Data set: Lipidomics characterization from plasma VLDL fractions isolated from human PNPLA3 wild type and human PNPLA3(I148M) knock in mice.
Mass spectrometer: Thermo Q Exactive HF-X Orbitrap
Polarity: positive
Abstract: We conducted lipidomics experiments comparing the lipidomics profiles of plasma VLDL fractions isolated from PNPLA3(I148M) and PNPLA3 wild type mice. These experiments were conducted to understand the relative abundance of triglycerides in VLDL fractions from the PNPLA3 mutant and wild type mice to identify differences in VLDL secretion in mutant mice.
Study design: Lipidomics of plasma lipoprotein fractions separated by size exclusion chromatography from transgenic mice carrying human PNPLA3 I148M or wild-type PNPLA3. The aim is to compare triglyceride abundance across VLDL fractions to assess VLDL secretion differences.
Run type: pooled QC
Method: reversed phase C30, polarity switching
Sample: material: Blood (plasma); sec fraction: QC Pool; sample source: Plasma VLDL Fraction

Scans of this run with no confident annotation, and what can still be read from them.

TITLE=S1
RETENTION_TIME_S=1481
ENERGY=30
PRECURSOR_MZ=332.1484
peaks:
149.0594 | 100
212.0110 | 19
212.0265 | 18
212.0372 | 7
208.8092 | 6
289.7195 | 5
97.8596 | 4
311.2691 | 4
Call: Best ion formula, uncertain: C18H22NO5+. (p = 0.65)

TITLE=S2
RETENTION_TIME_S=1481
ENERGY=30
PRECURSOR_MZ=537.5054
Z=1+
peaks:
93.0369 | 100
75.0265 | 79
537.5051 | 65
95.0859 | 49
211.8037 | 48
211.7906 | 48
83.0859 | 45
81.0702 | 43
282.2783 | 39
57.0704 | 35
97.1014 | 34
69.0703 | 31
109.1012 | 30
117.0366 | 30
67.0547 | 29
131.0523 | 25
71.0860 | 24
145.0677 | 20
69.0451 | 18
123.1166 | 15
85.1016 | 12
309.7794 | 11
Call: Tentative formulas, best first: C35H69OS+ (76% of fragment height). Fragments with one fitting formula: 97.1014 C7H13+, 95.0859 C7H11+, 83.0859 C6H11+, 81.0702 C6H9+, 57.0704 C4H9+.

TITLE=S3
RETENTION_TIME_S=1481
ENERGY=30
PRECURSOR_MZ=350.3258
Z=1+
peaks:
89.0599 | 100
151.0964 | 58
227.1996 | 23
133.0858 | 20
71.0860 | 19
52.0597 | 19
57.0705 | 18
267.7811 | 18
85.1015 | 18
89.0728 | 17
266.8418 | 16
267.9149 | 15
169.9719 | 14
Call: Tentatively 2-[2-(2-tridecoxyethoxy)ethoxy]ethanol, CCCCCCCCCCCCCOCCOCCOCCO or a related isomer (C19H40O4, [M+NH4]+). Class: Organooxygen compounds. (p = 0.52).
Candidates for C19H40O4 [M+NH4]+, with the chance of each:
0.35 2-[2-(2-tridecoxyethoxy)ethoxy]ethanol, CCCCCCCCCCCCCOCCOCCOCCO
0.65 not listed

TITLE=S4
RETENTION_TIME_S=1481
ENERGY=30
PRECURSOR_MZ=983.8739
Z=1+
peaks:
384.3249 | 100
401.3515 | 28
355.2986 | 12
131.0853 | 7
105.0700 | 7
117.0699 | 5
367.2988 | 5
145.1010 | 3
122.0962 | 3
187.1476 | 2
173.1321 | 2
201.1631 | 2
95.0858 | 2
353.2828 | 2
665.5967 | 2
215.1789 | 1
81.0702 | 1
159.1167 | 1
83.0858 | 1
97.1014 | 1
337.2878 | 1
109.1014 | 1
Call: Fragments with one fitting formula: 131.0853 C10H11+, 117.0699 C9H9+, 105.0700 C8H9+.

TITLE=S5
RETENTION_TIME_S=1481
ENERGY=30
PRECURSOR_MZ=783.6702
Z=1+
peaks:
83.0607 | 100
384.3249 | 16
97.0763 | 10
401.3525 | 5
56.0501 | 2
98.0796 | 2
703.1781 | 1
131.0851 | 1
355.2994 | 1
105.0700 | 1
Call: Fragments with one fitting formula: 97.0763 C5H9N2+, 83.0607 C4H7N2+.

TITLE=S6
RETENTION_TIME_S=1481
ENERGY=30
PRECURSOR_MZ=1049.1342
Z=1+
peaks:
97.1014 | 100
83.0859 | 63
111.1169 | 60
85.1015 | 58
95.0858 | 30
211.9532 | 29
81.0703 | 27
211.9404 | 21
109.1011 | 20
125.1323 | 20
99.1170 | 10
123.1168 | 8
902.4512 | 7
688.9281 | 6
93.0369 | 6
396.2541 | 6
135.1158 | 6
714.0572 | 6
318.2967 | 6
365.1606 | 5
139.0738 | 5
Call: Fragments with one fitting formula: 111.1169 C8H15+, 97.1014 C7H13+, 95.0858 C7H11+, 85.1015 C6H13+, 83.0859 C6H11+.

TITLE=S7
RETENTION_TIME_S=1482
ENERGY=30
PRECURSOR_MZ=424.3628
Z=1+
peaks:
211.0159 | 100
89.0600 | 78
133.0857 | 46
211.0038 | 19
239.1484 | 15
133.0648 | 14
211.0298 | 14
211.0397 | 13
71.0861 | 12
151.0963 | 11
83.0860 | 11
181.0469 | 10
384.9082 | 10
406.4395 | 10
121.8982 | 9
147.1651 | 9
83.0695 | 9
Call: Best ion formula, uncertain: C22H50NO6+. This scan alone may not settle the call. (p = 0.73)

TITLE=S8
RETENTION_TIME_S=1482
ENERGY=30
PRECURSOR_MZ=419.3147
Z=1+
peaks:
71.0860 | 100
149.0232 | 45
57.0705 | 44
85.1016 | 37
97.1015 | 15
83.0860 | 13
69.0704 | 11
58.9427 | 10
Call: Likely formula C26H42O4 ([M+H]+, ion C26H43O4+). Class: Benzene and substituted derivatives. (p = 0.95).
Candidates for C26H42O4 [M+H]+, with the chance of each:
0.30 Diisononyl phthalate, CC(C)CCCCCCOC(=O)c1ccccc1C(=O)OCCCCCCC(C)C
0.05 Bis(3,5,5-trimethylhexyl) phthalate, CC(CCOC(=O)c1ccccc1C(=O)OCCC(C)CC(C)(C)C)CC(C)(C)C
0.03 bis(2,4-dimethylheptyl) benzene-1,2-dicarboxylate, CCCC(C)CC(C)COC(=O)c1ccccc1C(=O)OCC(C)CC(C)CCC
0.62 not listed
